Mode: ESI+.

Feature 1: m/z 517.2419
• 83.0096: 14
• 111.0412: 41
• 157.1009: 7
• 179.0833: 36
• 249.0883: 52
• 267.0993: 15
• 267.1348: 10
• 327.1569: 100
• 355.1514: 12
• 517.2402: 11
Ion formula probably C28H37O9+. This scan alone may not settle the call. Much of the strong signal is not assigned to this ion. Elutes at 2.8 min.

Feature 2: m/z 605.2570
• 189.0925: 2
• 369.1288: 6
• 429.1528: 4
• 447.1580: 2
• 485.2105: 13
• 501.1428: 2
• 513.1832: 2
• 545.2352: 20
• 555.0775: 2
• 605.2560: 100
C29H42NaO12+; most likely C29H42O12 as [M+Na]+. No structure assigned. (p = 0.80). Elutes at 2.6 min.
Peaks:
369.1288 = C19H22NaO6+
429.1528 = C21H26NaO8+
447.1580 = C21H28NaO9+
485.2105 = C25H34NaO8+
545.2352 = C27H38NaO10+ (loss of C2H4O2)
605.2560 = C29H42NaO12+ precursor

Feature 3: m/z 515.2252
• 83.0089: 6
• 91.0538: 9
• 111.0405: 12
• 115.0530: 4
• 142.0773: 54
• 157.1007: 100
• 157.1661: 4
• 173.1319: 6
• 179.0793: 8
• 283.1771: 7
C26H36NaO9+; most likely C26H36O9 as [M+Na]+. No structure assigned. This ion alone may not settle the call. (p = 0.77). Elutes at 2.7 min.
Peaks:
83.0089 = C2H4NaO2+
91.0538 = C7H7+
111.0405 = C4H8NaO2+
115.0530 = C9H7+
142.0773 = C11H10+•
157.1007 = C12H13+
173.1319 = C13H17+

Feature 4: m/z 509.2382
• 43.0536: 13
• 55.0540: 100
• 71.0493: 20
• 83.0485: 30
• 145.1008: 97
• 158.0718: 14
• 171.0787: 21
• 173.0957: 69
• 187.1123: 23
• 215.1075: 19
[M+H]+ of C26H36O10; best candidate, uncertain: Nortrilobolide, CC=C(C)C(=O)OC1CC2C(=C1C)C1OC(=O)C(C)(O)C1(O)C(OC(=O)CCC)CC2(C)OC(C)=O. (p = 0.59). Elutes at 2.6 min.
Possible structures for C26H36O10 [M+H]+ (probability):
Nortrilobolide, CC=C(C)C(=O)OC1CC2C(=C1C)C1OC(=O)C(C)(O)C1(O)C(OC(=O)CCC)CC2(C)OC(C)=O (0.59)
not listed (0.41)
Peaks:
43.0536 = C3H7+
55.0540 = C4H7+
71.0493 = C4H7O+
83.0485 = C5H7O+
145.1008 = C11H13+
158.0718 = C11H10O+•
171.0787 = C12H11O+
173.0957 = C12H13O+
187.1123 = C13H15O+
215.1075 = C14H15O2+

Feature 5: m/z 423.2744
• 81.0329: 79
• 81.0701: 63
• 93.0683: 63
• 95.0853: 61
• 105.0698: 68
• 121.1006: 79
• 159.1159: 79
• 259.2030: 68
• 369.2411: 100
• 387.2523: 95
C24H39O6+; most likely C24H38O6 as [M+H]+. No structure assigned. (p = 0.71). Elutes at 2.6 min.
Peaks:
81.0329 = C5H5O+
81.0701 = C6H9+
95.0853 = C7H11+
105.0698 = C8H9+
121.1006 = C9H13+
159.1159 = C12H15+
259.2030 = C18H27O+
369.2411 = C24H33O3+ (loss of 3 H2O)
387.2523 = C24H35O4+ (loss of 2 H2O)

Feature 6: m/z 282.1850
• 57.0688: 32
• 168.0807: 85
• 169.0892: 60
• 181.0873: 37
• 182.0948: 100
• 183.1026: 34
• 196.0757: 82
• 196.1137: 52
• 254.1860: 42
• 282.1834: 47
Ion formula probably C19H24NO+. (p = 0.87). Elutes at 2.7 min.
Peaks:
57.0688 = C4H9+
168.0807 = C12H10N+
169.0892 = C12H11N+•
181.0873 = C13H11N+•
182.0948 = C13H12N+
183.1026 = C13H13N+•
196.0757 = C13H10NO+ (loss of C6H14)
282.1834 = C19H24NO+ precursor

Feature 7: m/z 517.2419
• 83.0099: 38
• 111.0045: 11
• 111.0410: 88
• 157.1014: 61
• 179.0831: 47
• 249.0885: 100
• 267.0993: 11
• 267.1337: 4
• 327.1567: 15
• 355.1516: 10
C26H38NaO9+; most likely C26H38O9 as [M+Na]+. No structure assigned. This ion alone may not settle the call. (p = 0.82). Elutes at 2.7 min.
Peaks:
83.0099 = C2H4NaO2+
111.0045 = C3H4NaO3+
111.0410 = C4H8NaO2+
157.1014 = C12H13+
267.1337 = C16H20NaO2+
355.1516 = C19H24NaO5+

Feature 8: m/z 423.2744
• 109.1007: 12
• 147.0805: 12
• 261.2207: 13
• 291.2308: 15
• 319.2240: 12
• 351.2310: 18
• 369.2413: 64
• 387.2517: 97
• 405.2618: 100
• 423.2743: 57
C24H39O6+; most likely C24H38O6 as [M+H]+. No structure assigned. (p = 0.84). Elutes at 2.6 min.
Possible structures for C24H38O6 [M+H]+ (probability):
CCC1CCCC(O)C(C)C(O)CC=CC(O)CC(O)CC=CC=CC=CC(=O)O1 (0.05)
CC1=CC(C)C(O)CC(C)(O)C(=O)CC(C)C=CC(=O)OC2CC(C)(C)OC2CC1 (0.05)
not listed (0.90)
Peaks:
109.1007 = C8H13+
147.0805 = C10H11O+
261.2207 = C18H29O+
291.2308 = C19H31O2+
319.2240 = C20H31O3+
351.2310 = C24H31O2+ (loss of H8O4)
369.2413 = C24H33O3+ (loss of 3 H2O)
387.2517 = C24H35O4+ (loss of 2 H2O)
405.2618 = C24H37O5+ (loss of H2O)
423.2743 = C24H39O6+ precursor

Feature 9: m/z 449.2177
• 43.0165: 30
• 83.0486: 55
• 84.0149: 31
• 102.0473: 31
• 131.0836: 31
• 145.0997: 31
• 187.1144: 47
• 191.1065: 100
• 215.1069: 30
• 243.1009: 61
C24H33O8+; most likely C24H32O8 as [M+H]+. No structure assigned. (p = 0.90). Elutes at 2.6 min.
Possible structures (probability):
C=C1C(=O)OC2CC(C)C=CC(=O)C(C)(O)C(OC(=O)C(C)C)C(OC(=O)C(C)=CC)C12 as [M+H]+ (in silico) (0.06)
Cardivin c, C=C1C(=O)OC2C1C(OC(=O)C(C)C)C(=O)C(C)CC(O)CC(C)(O)C2OC(=O)C(C)=CC as [M+H-H2O]+ (0.04)
not listed (0.90)
Peaks:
83.0486 = C5H7O+
102.0473 = C8H6+•
145.0997 = C11H13+
191.1065 = C12H15O2+
215.1069 = C14H15O2+
243.1009 = C15H15O3+

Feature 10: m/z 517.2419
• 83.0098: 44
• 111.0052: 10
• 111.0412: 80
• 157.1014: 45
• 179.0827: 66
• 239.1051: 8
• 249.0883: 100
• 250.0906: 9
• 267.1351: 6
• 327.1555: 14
Ion formula probably C28H37O9+. This scan alone may not settle the call. Much of the strong signal is not assigned to this ion. Elutes at 2.7 min.

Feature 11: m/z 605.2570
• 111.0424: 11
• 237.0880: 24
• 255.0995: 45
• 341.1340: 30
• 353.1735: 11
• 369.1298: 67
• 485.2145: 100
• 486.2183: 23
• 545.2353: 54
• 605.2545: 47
C29H42NaO12+; most likely C29H42O12 as [M+Na]+. No structure assigned. (p = 0.84). Elutes at 2.6 min.
Peaks:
111.0424 = C4H8NaO2+
237.0880 = C14H14NaO2+
341.1340 = C18H22NaO5+
369.1298 = C19H22NaO6+
545.2353 = C27H38NaO10+ (loss of C2H4O2)
605.2545 = C29H42NaO12+ precursor

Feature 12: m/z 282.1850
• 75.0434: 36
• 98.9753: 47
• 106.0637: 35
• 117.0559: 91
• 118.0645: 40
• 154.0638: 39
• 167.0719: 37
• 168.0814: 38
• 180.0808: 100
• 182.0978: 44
C19H24NO+; most likely C19H23NO as [M+H]+. No structure assigned. (p = 0.82). Elutes at 2.7 min.
Peaks:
106.0637 = C7H8N+
117.0559 = C8H7N+•
118.0645 = C8H8N+
154.0638 = C11H8N+
167.0719 = C12H9N+•
168.0814 = C12H10N+
180.0808 = C13H10N+

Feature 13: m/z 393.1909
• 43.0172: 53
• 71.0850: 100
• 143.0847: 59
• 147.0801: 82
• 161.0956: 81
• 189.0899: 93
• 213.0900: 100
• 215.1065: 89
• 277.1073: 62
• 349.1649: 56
C21H29O7+; most likely C21H28O7 as [M+H]+. No structure assigned. (p = 0.80). Elutes at 2.8 min.
Peaks:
43.0172 = C2H3O+
71.0850 = C5H11+
143.0847 = C11H11+
147.0801 = C10H11O+
161.0956 = C11H13O+
189.0899 = C12H13O2+
213.0900 = C14H13O2+
215.1065 = C14H15O2+
277.1073 = C15H17O5+
349.1649 = C19H25O6+ (loss of C2H4O)

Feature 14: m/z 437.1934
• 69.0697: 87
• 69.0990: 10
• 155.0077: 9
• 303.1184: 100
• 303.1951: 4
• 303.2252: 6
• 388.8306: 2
Ion formula probably C24H30NaO6+. (p = 0.74). Elutes at 2.7 min.
Peaks:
69.0697 = C5H9+
303.1184 = C15H20NaO5+
303.1951 = C19H27O3+

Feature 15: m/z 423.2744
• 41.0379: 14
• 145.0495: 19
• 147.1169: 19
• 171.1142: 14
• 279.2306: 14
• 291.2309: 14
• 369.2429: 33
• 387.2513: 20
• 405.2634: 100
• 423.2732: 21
Ion formula probably C24H39O6+. (p = 0.80). Elutes at 2.7 min.
Peaks:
41.0379 = C3H5+
145.0495 = C6H9O4+
147.1169 = C11H15+
279.2306 = C18H31O2+
291.2309 = C19H31O2+
369.2429 = C24H33O3+ (loss of 3 H2O)
387.2513 = C24H35O4+ (loss of 2 H2O)
405.2634 = C24H37O5+ (loss of H2O)
423.2732 = C24H39O6+ precursor

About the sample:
Source: Thapsia garganica
Preparation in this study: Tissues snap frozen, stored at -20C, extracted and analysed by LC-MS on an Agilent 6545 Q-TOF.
Study: Thapsia Chemical Defense
